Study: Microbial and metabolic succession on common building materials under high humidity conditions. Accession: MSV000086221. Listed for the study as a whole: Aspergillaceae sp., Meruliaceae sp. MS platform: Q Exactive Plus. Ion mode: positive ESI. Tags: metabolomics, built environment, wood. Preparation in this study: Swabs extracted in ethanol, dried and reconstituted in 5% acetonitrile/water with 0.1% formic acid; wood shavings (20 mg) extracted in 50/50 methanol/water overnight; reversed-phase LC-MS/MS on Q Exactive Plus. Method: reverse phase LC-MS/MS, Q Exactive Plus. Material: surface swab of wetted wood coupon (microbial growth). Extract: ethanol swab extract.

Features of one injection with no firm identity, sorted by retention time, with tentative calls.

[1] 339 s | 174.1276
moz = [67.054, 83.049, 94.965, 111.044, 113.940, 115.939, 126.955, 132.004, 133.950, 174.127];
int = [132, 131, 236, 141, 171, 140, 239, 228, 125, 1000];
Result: Best ion formula, uncertain: C12H16N+. This scan alone may not settle the call.

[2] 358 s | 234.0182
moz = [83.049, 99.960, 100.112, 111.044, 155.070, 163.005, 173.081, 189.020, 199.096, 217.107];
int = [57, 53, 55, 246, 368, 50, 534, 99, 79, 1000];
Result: By mass alone: 111.044 C6H7O2+, 83.049 C5H7O+. No confident formula. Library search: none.

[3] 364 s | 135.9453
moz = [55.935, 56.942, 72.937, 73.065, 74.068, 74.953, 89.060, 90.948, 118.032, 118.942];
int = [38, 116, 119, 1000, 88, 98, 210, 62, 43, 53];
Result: No confident formula. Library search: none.

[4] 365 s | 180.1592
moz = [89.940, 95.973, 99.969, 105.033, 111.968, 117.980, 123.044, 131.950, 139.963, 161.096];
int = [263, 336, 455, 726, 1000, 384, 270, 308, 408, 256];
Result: Best ion formula, uncertain: C8H22NO3+. This ion alone may not settle the call. Much of the strong signal is not assigned to this ion.

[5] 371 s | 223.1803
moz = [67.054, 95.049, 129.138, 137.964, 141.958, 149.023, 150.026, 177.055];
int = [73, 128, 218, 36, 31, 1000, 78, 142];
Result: Best ion formula, uncertain: C13H23N2O+. This spectrum alone may not be enough to confirm it. Much of the strong signal is not assigned to this ion.

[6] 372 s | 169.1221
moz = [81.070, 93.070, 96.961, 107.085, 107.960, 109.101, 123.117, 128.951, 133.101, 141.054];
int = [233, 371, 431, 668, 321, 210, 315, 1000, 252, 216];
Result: Mass differences fit 2 H2O to 133.101, CH2O2 to 123.117, C2H4O2 to 109.101. Fragment formulas: 133.101 C10H13+, 123.117 C9H15+, 107.085 C8H11+, 93.070 C7H9+. Ion C10H17O2+, likely [M+H]+ of C10H16O2; structure open.

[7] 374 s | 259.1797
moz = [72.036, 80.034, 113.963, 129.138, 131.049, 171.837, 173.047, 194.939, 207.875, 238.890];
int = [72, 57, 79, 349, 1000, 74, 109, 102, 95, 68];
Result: By mass alone: 129.138 C7H17N2+. Tentative formulas, best first: C16H23N2O+ (41% of fragment height). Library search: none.

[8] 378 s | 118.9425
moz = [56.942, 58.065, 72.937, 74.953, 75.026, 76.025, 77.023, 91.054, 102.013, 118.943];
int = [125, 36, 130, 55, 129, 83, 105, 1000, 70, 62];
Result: Mass differences fit CH2O2 to 72.937. No confident formula. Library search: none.

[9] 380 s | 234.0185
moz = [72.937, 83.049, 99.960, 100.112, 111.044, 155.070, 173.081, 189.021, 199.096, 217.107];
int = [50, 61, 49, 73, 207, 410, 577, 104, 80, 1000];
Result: By mass alone: 83.049 C5H7O+. No confident formula. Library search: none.

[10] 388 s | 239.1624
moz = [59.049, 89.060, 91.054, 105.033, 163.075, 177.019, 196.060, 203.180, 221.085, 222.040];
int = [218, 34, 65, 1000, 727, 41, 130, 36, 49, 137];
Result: By mass alone: 91.054 C7H7+, 59.049 C3H7O+. No confident formula. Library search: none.

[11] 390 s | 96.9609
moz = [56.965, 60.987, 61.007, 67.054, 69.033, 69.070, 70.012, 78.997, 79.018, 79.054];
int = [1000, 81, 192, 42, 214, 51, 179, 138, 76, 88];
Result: No confident formula. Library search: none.

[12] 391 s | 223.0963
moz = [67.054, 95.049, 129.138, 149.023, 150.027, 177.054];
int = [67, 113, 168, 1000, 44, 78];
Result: Likely Diethyl phthalate, CCOC(=O)c1ccccc1C(=O)OCC (C12H14O4, [M+H]+). Likely class: Benzene and substituted derivatives.
Chance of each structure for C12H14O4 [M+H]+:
Diethyl phthalate, CCOC(=O)c1ccccc1C(=O)OCC, p=78%
something else, p=22%

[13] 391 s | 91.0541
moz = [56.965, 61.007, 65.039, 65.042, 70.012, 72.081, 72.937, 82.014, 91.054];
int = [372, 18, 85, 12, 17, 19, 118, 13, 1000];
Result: Best ion formula, uncertain: C7H7+.

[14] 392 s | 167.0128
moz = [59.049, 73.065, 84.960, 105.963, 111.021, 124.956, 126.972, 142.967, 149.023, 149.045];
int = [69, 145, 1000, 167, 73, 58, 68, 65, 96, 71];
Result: No confident formula. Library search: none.

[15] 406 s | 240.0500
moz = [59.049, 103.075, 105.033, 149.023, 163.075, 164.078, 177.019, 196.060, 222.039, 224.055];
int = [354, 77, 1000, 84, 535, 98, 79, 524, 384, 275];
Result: Mass differences fit H2O to 222.039, CO2 to 196.060. Peaks explained: 222.039 C10H8NO5+, 196.060 C9H10NO4+, 149.023 C8H5O3+, 105.033 C7H5O+. Best ion formula, uncertain: C10H10NO6+.

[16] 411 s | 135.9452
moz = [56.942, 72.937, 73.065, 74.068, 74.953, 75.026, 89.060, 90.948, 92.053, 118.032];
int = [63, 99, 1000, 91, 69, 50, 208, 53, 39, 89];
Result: No confident formula. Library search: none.

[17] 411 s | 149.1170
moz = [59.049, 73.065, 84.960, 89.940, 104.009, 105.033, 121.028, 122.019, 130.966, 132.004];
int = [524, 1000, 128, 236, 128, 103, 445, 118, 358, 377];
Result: Ion C7H17O3+, likely [M+H]+ of C7H16O3; structure open.

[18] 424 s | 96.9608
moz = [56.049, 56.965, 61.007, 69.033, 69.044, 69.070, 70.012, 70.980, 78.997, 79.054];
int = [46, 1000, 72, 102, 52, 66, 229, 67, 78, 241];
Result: No confident formula. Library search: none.

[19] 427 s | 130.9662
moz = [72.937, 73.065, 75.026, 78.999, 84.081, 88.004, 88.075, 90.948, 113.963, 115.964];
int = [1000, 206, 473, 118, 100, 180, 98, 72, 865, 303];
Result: Likely iron adduct ion: FeC2H5NO2+.

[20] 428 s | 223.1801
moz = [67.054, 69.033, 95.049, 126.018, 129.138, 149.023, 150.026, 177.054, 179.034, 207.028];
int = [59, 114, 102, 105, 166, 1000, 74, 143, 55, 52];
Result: Best ion formula, uncertain: C13H23N2O+. This spectrum alone may not be enough to confirm it. Much of the strong signal is not assigned to this ion.

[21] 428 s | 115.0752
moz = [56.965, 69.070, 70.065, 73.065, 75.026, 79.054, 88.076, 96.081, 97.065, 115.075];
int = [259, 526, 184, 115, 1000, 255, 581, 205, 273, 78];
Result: Mass differences fit H2O to 97.065, 2 H2O to 79.054, C2H2O to 73.065, CH2O2 to 69.070. By mass alone: 97.065 C6H9O+, 73.065 C4H9O+, 70.065 C4H8N+, 69.070 C5H9+. No confident formula. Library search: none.

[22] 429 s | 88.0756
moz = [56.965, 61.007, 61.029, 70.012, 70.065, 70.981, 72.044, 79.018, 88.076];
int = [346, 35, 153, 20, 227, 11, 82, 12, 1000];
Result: Mass differences fit H2O to 70.065. Ion C4H10NO+, likely [M+H]+ of C4H9NO; structure open.

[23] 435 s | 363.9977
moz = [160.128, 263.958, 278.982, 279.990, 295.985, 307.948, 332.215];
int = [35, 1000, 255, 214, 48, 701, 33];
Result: Likely inorganic or metal-containing ion.

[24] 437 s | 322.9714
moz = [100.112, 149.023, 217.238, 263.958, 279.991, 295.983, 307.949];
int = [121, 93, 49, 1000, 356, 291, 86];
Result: Likely inorganic or metal-containing ion.

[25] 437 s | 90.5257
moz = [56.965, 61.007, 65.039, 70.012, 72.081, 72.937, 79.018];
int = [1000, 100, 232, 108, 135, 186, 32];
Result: No confident formula. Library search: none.

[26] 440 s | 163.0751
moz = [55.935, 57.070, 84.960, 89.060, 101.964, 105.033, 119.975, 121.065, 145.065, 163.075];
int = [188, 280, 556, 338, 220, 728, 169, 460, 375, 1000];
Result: Mass differences fit H2O to 145.065, C2H2O to 121.065. Ion C10H11O2+, likely [M+H]+ of C10H10O2; structure open.

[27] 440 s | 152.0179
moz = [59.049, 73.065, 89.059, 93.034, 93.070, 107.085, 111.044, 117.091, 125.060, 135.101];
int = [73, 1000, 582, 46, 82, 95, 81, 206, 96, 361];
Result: No confident formula. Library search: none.

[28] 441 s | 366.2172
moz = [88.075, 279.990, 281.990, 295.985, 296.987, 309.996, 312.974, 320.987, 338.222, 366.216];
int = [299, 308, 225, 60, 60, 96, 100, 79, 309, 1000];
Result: Mass differences fit CO to 338.222. Composition C22H28N3O2+; not identified further. This scan alone may not settle the call.

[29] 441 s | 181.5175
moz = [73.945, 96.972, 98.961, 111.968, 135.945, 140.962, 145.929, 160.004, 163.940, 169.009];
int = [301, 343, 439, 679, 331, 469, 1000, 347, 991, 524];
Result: Likely inorganic or metal-containing ion.

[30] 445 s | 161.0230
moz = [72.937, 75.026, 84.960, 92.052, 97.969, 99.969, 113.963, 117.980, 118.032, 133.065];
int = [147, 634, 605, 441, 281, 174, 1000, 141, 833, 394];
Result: No confident formula. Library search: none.

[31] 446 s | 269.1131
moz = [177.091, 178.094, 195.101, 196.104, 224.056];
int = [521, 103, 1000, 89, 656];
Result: Mass differences fit C2H7N to 224.056. Best ion formula, uncertain: C12H17N2O5+.

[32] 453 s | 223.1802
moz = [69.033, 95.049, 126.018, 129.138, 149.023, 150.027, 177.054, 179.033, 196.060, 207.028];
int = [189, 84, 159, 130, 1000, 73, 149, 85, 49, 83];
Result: Best ion formula, uncertain: C13H23N2O+. This spectrum alone may not be enough to confirm it. Much of the strong signal is not assigned to this ion.

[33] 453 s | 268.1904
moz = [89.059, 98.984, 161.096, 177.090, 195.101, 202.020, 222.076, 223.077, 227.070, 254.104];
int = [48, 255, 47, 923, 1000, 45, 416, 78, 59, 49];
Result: Composition C15H26NO3+; not identified further. Much of the strong signal is not assigned to this ion.

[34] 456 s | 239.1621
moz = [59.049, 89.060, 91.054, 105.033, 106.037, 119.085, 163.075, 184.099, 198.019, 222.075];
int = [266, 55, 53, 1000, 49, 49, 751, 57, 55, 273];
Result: By mass alone: 91.054 C7H7+, 89.060 C4H9O2+, 59.049 C3H7O+. No confident formula. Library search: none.
